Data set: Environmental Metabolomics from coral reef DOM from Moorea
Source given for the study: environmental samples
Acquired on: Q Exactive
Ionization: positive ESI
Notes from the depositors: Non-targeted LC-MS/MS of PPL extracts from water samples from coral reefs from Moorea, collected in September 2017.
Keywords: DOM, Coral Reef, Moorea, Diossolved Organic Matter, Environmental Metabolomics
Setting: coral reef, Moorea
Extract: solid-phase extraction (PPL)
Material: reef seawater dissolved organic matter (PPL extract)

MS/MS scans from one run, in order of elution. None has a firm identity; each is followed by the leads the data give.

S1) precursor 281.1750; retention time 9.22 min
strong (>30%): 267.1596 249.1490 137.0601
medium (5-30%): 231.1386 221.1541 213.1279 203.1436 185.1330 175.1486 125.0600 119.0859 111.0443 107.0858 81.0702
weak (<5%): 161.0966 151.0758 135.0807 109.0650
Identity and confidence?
C16H25O4+; most likely C16H24O4 as [M+H]+. No structure assigned.
Assigned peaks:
  267.1596 C15H23O4+ loss of CH2
  249.1490 C15H21O3+ loss of CH4O
  231.1386 C15H19O2+ loss of CH6O2
  221.1541 C14H21O2+ loss of C2H4O2
  213.1279 C15H17O+ loss of CH8O3
  203.1436 C14H19O+ loss of C2H6O3
  185.1330 C14H17+ loss of C2H8O4
  175.1486 C13H19+ loss of C3H6O4
  161.0966 C11H13O+ loss of C5H12O3
  151.0758 C9H11O2+ loss of C7H14O2
  137.0601 C8H9O2+ loss of C8H16O2
  135.0807 C9H11O+ loss of C7H14O3
  125.0600 C7H9O2+ loss of C9H16O2
  119.0859 C9H11+ loss of C7H14O4
  111.0443 C6H7O2+ loss of C10H18O2
  109.0650 C7H9O+ loss of C9H16O3
  107.0858 C8H11+ loss of C8H14O4
  81.0702 C6H9+

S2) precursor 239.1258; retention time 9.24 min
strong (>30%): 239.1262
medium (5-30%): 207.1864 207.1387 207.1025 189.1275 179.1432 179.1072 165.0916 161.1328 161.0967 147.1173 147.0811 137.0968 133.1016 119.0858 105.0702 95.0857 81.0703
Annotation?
C11H20NaO4+; most likely C11H20O4 as [M+Na]+. No structure assigned.
Assigned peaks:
  239.1262 precursor
  179.1072 C11H15O2+ loss of H5NaO2
  165.0916 C10H13O2+ loss of CH7NaO2
  161.0967 C11H13O+ loss of H7NaO3
  147.1173 C11H15+ loss of H5NaO4
  147.0811 C10H11O+ loss of CH9NaO3
  137.0968 C9H13O+ loss of C2H7NaO3
  133.1016 C10H13+ loss of CH7NaO4
  119.0858 C9H11+ loss of C2H9NaO4
  105.0702 C8H9+ loss of C3H11NaO4
  95.0857 C7H11+ loss of C4H9NaO4
  81.0703 C6H9+ loss of C5H11NaO4

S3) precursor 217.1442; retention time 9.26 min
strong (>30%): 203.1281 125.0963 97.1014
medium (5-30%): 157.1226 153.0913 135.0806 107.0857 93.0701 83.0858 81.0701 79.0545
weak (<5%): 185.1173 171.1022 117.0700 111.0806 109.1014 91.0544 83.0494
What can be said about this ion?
Likely Dimethyl azelate, COC(=O)CCCCCCCC(=O)OC (C11H20O4, [M+H]+).
Ranked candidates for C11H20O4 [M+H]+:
  Dimethyl azelate, COC(=O)CCCCCCCC(=O)OC 71%
  10-Methoxy-10-oxodecanoic acid, COC(=O)CCCCCCCCC(=O)O 4%
  none of these 25%
Assigned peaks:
  203.1281 C10H19O4+ loss of CH2
  157.1226 C9H17O2+ loss of C2H4O2
  153.0913 C9H13O2+ loss of C2H8O2
  135.0806 C9H11O+ loss of C2H10O3
  125.0963 C8H13O+ loss of C3H8O3
  107.0857 C8H11+ loss of C3H10O4
  97.1014 C7H13+ loss of C4H8O4
  93.0701 C7H9+ loss of C4H12O4
  83.0858 C6H11+ loss of C5H10O4
  81.0701 C6H9+ loss of C5H12O4
  79.0545 C6H7+ loss of C5H14O4

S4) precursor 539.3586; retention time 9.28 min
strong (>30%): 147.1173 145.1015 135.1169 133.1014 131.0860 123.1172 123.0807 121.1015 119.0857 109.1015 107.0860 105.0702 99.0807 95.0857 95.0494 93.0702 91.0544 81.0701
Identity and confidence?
C30H51O8+; most likely C30H50O8 as [M+H]+. No structure assigned.
Assigned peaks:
  147.1173 C11H15+
  145.1015 C11H13+
  135.1169 C10H15+
  133.1014 C10H13+
  131.0860 C10H11+
  123.1172 C9H15+
  123.0807 C8H11O+
  121.1015 C9H13+
  119.0857 C9H11+
  109.1015 C8H13+
  107.0860 C8H11+
  105.0702 C8H9+
  99.0807 C6H11O+
  95.0857 C7H11+
  95.0494 C6H7O+
  93.0702 C7H9+
  91.0544 C7H7+
  81.0701 C6H9+

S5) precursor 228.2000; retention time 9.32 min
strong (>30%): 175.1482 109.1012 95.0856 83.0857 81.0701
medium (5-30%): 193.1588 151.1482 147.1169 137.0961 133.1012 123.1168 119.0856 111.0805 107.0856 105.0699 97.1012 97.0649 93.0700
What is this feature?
Unassigned.

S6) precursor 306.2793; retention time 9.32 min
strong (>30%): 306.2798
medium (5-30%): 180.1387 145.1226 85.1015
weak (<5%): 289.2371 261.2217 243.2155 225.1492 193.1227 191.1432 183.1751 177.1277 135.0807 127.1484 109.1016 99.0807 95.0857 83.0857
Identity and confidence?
C20H36NO+; most likely C20H35NO as [M+H]+. No structure assigned.
Assigned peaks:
  306.2798 precursor
  261.2217 C18H29O+ loss of C2H7N
  191.1432 C13H19O+ loss of C7H17N
  180.1387 C11H18NO+ loss of C9H18
  135.0807 C9H11O+ loss of C11H25N
  127.1484 C9H19+ loss of C11H17NO
  109.1016 C8H13+ loss of C12H23NO
  99.0807 C6H11O+
  95.0857 C7H11+
  85.1015 C6H13+

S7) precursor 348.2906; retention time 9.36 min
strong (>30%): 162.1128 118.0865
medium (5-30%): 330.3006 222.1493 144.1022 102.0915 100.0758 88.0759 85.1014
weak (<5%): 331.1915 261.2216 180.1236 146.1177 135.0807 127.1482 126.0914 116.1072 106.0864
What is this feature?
Ion formula C22H38NO2+; adduct and structure open. This scan alone may not settle the call.
Assigned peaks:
  222.1493 C13H20NO2+ loss of C9H18
  144.1022 C7H14NO2+
  118.0865 C5H12NO2+
  102.0915 C5H12NO+
  100.0758 C5H10NO+
  88.0759 C4H10NO+
  85.1014 C6H13+

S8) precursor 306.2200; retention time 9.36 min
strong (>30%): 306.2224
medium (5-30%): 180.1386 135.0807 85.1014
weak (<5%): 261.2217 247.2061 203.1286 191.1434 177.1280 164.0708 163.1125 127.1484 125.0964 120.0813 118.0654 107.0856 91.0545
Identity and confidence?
Low-mass fragments fit 127.1484 C9H19+, 118.0654 C8H8N+, 85.1014 C6H13+.

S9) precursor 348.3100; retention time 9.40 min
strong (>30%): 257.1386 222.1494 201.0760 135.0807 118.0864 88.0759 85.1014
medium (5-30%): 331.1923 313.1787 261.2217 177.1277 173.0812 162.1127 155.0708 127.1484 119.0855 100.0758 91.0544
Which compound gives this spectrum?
C19H42NO4+; most likely C19H41NO4 as [M+H]+. No structure assigned.
Ranked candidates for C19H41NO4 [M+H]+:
  1-[bis(2-hydroxyethyl)amino]-3-dodecoxypropan-2-ol, CCCCCCCCCCCCOCC(O)CN(CCO)CCO 26%
  none of these 74%
Assigned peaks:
  177.1277 C12H17O+ loss of C7H25NO3
  162.1127 C7H16NO3+ loss of C12H26O
  135.0807 C9H11O+
  127.1484 C9H19+
  119.0855 C9H11+
  118.0864 C5H12NO2+
  100.0758 C5H10NO+
  91.0544 C7H7+
  88.0759 C4H10NO+
  85.1014 C6H13+

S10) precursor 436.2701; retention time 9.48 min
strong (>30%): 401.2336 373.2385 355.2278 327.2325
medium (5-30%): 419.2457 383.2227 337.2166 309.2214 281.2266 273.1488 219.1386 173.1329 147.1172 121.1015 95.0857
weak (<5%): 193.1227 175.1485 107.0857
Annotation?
[M+NH4]+ of C24H34O6; a weak lead is CC(C)C1=CC23CCC4C(C)(C(=O)O)CCCC4(C)C2CC1C(C(=O)O)C3C(=O)O or something close to it.
Ranked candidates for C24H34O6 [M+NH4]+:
  CC(C)C1=CC23CCC4C(C)(C(=O)O)CCCC4(C)C2CC1C(C(=O)O)C3C(=O)O 36%
  CC(C)C1=CC23CCC4C(C)(C(=O)O)CCCC4(C)C2CC1C(OC=O)C3C(=O)O 6%
  CC(C)C12C=C3C(CC4C(C)(C(=O)O)CCCC4(C)C3CC1)C(C(=O)O)C2C(=O)O 4%
  none of these 54%
Assigned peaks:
  401.2336 C24H33O5+ loss of H2O + NH3
  383.2227 C24H31O4+ loss of 2 H2O + NH3
  373.2385 C23H33O4+ loss of CH5NO2
  355.2278 C23H31O3+ loss of CH7NO3
  337.2166 C23H29O2+ loss of CH9NO4
  327.2325 C22H31O2+ loss of C2H7NO4
  309.2214 C22H29O+ loss of C2H9NO5
  281.2266 C21H29+ loss of C3H9NO6
  273.1488 C17H21O3+ loss of C7H17NO3
  219.1386 C14H19O2+
  193.1227 C12H17O2+
  175.1485 C13H19+
  173.1329 C13H17+
  147.1172 C11H15+
  121.1015 C9H13+
  107.0857 C8H11+
  95.0857 C7H11+

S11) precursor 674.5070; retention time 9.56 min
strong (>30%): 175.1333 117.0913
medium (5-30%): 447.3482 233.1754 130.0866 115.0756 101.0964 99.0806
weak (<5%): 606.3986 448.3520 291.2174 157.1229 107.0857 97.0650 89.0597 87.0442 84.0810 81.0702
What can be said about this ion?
Likely PPG (11), CC(O)COC(C)COC(C)COC(C)COC(C)COC(C)COC(C)COC(C)COC(C)COC(C)COC(C)CO (C33H68O12, [M+NH4]+).
Ranked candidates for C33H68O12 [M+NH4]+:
  PPG (11), CC(O)COC(C)COC(C)COC(C)COC(C)COC(C)COC(C)COC(C)COC(C)COC(C)COC(C)CO 70%
  none of these 30%
Assigned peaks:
  233.1754 C12H25O4+
  175.1333 C9H19O3+
  117.0913 C6H13O2+
  115.0756 C6H11O2+
  101.0964 C6H13O+
  99.0806 C6H11O+

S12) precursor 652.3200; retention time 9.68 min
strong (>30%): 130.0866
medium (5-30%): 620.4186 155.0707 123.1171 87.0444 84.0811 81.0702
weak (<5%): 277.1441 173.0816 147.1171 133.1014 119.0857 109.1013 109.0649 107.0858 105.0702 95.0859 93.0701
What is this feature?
Tentative composition C29H50NO15+. This scan alone may not settle the call.
Assigned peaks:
  277.1441 C16H21O4+
  173.0816 C8H13O4+
  155.0707 C8H11O3+
  123.1171 C9H15+
  119.0857 C9H11+
  109.0649 C7H9O+
  105.0702 C8H9+
  95.0859 C7H11+
  87.0444 C4H7O2+
  81.0702 C6H9+

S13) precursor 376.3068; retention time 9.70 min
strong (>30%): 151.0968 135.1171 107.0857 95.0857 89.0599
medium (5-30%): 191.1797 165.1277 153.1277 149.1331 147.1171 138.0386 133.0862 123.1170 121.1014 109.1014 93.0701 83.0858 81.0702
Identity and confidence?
C20H42NO5+; most likely C20H38O5 as [M+NH4]+. No structure assigned.
Assigned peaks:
  191.1797 C14H23+ loss of C6H19NO5
  165.1277 C11H17O+
  153.1277 C10H17O+
  151.0968 C6H15O4+
  149.1331 C11H17+
  147.1171 C11H15+
  135.1171 C10H15+
  123.1170 C9H15+
  121.1014 C9H13+
  109.1014 C8H13+
  107.0857 C8H11+
  95.0857 C7H11+
  93.0701 C7H9+
  83.0858 C6H11+
  81.0702 C6H9+

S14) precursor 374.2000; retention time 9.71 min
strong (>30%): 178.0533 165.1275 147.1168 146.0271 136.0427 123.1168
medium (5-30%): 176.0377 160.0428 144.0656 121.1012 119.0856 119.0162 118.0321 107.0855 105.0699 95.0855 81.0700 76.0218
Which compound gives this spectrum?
C18H32NO5S+; most likely C18H31NO5S as [M+H]+. No structure assigned.
Assigned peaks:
  178.0533 C6H12NO3S+ loss of C12H20O2
  176.0377 C6H10NO3S+ loss of C12H22O2
  165.1275 C11H17O+
  160.0428 C6H10NO2S+
  147.1168 C11H15+
  146.0271 C5H8NO2S+
  144.0656 C6H10NO3+
  136.0427 C4H10NO2S+
  123.1168 C9H15+
  121.1012 C9H13+
  119.0856 C9H11+
  119.0162 C4H7O2S+
  118.0321 C4H8NOS+
  107.0855 C8H11+
  105.0699 C8H9+
  95.0855 C7H11+
  81.0700 C6H9+
  76.0218 C2H6NS+

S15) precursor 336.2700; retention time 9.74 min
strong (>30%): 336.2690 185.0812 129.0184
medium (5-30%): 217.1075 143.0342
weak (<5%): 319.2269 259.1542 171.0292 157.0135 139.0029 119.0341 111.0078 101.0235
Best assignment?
Low-mass fragments fit 129.0184 C5H5O4+.

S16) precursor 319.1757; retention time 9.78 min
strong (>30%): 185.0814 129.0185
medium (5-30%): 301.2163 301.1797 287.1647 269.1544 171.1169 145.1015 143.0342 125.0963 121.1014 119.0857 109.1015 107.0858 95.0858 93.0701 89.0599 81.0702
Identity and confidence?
C15H27O7+; most likely C15H26O7 as [M+H]+. No structure assigned.
Assigned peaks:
  185.0814 C9H13O4+ loss of C6H14O3
  171.1169 C13H15+ loss of C2H12O7
  145.1015 C11H13+ loss of C4H14O7
  143.0342 C6H7O4+ loss of C9H20O3
  129.0185 C5H5O4+ loss of C10H22O3
  125.0963 C8H13O+ loss of C7H14O6
  121.1014 C9H13+ loss of C6H14O7
  119.0857 C9H11+
  109.1015 C8H13+
  107.0858 C8H11+
  95.0858 C7H11+
  93.0701 C7H9+
  89.0599 C4H9O2+
  81.0702 C6H9+

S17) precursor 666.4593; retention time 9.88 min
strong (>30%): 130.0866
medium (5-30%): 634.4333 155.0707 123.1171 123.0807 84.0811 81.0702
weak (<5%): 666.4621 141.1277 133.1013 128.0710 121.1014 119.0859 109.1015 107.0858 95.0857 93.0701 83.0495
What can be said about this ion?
Tentative composition C37H64NO9+.
Assigned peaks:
  666.4621 precursor
  634.4333 C36H60NO8+ loss of CH4O
  155.0707 C8H11O3+
  130.0866 C6H12NO2+
  123.1171 C9H15+
  123.0807 C8H11O+
  84.0811 C5H10N+
  81.0702 C6H9+

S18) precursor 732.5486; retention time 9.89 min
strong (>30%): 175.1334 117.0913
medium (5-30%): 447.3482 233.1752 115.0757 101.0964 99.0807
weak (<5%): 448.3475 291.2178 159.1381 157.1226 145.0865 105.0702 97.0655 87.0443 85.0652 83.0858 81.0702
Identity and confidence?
Likely PPG (12), CC(O)COC(C)COC(C)COC(C)COC(C)COC(C)COC(C)COC(C)COC(C)COC(C)COC(C)COC(C)CO (C36H74O13, [M+NH4]+).
Ranked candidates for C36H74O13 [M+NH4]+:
  PPG (12), CC(O)COC(C)COC(C)COC(C)COC(C)COC(C)COC(C)COC(C)COC(C)COC(C)COC(C)COC(C)CO 89%
  none of these 11%
Assigned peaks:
  233.1752 C12H25O4+
  175.1334 C9H19O3+
  117.0913 C6H13O2+
  115.0757 C6H11O2+
  101.0964 C6H13O+
  99.0807 C6H11O+
  97.0655 C6H9O+
  87.0443 C4H7O2+

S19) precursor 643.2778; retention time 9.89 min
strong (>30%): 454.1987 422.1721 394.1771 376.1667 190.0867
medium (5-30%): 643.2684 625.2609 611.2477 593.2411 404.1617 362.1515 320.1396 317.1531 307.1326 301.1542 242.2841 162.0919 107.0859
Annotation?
C35H39N4O8+; most likely C35H38N4O8 as [M+H]+. No structure assigned. Likely class: Tetrapyrroles and derivatives.
Assigned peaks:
  593.2411 C34H33N4O6+ loss of CH6O2
  454.1987 C24H28N3O6+ loss of C11H11NO2
  422.1721 C23H24N3O5+
  404.1617 C23H22N3O4+
  394.1771 C22H24N3O4+
  376.1667 C22H22N3O3+
  362.1515 C21H20N3O3+
  320.1396 C19H18N3O2+
  307.1326 C20H19O3+
  301.1542 C17H21N2O3+
  190.0867 C11H12NO2+
  162.0919 C10H12NO+
  107.0859 C8H11+

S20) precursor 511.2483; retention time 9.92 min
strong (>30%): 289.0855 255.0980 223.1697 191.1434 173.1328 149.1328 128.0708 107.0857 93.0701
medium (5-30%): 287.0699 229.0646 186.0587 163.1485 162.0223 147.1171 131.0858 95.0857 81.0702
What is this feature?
Candidate ion formulas, none certain: C25H39N2O7S+ (100% of fragment height). If C25H39N2O7S+: main product ions: 289.0855 C11H17N2O5S+, 287.0699 C11H15N2O5S+, 255.0980 C11H15N2O5+, 223.1697 C14H23O2+, 191.1434 C13H19O+, 186.0587 C8H12NO2S+, 173.1328 C13H17+, 163.1485 C12H19+, 162.0223 C5H8NO3S+, 149.1328 C11H17+, 147.1171 C11H15+, 131.0858 C10H11+, 128.0708 C6H10NO2+, 107.0857 C8H11+, 95.0857 C7H11+, 93.0701 C7H9+, 81.0702 C6H9+.

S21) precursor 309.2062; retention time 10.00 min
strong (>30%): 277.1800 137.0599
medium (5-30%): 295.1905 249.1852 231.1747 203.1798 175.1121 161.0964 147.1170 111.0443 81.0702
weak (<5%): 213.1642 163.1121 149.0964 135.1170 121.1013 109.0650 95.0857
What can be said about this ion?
C18H29O4+; most likely C18H28O4 as [M+H]+. No structure assigned.
Assigned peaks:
  295.1905 C17H27O4+ loss of CH2
  277.1800 C17H25O3+ loss of CH4O
  249.1852 C16H25O2+ loss of C2H4O2
  231.1747 C16H23O+ loss of C2H6O3
  213.1642 C16H21+ loss of C2H8O4
  203.1798 C15H23+ loss of C3H6O4
  175.1121 C12H15O+ loss of C6H14O3
  161.0964 C11H13O+ loss of C7H16O3
  149.0964 C10H13O+ loss of C8H16O3
  147.1170 C11H15+ loss of C7H14O4
  137.0599 C8H9O2+ loss of C10H20O2
  135.1170 C10H15+ loss of C8H14O4
  111.0443 C6H7O2+ loss of C12H22O2
  109.0650 C7H9O+
  95.0857 C7H11+
  81.0702 C6H9+

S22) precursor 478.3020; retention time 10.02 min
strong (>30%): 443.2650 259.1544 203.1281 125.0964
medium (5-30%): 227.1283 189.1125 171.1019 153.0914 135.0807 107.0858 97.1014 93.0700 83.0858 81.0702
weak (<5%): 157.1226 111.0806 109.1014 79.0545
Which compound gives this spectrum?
Tentative composition C23H44NO9+.
Assigned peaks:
  443.2650 C23H39O8+ loss of H2O + NH3
  259.1544 C13H23O5+
  227.1283 C12H19O4+
  203.1281 C10H19O4+
  189.1125 C9H17O4+
  171.1019 C9H15O3+
  157.1226 C9H17O2+
  153.0914 C9H13O2+
  135.0807 C9H11O+
  125.0964 C8H13O+
  109.1014 C8H13+
  107.0858 C8H11+
  97.1014 C7H13+
  93.0700 C7H9+
  83.0858 C6H11+
  81.0702 C6H9+
  79.0545 C6H7+

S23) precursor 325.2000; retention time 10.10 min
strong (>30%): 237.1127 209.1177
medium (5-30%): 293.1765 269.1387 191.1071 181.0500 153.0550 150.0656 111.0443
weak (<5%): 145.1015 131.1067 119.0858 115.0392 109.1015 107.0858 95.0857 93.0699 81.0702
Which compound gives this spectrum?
C18H29O5+; most likely C18H28O5 as [M+H]+. No structure assigned.
Assigned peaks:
  269.1387 C14H21O5+ loss of C4H8
  237.1127 C13H17O4+ loss of C5H12O
  209.1177 C12H17O3+ loss of C6H12O2
  191.1071 C12H15O2+ loss of C6H14O3
  181.0500 C9H9O4+ loss of C9H20O
  153.0550 C8H9O3+ loss of C10H20O2
  111.0443 C6H7O2+

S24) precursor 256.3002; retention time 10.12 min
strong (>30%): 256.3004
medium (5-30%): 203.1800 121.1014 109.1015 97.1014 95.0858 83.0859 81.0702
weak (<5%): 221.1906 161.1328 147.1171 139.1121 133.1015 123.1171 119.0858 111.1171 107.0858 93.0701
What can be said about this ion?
Tentative composition C17H38N+. This spectrum alone may not be enough to confirm it.

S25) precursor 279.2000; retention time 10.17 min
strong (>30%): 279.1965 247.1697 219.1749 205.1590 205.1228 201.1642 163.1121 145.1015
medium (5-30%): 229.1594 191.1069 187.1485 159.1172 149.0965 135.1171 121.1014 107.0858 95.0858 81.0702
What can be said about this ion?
No confident match or formula.
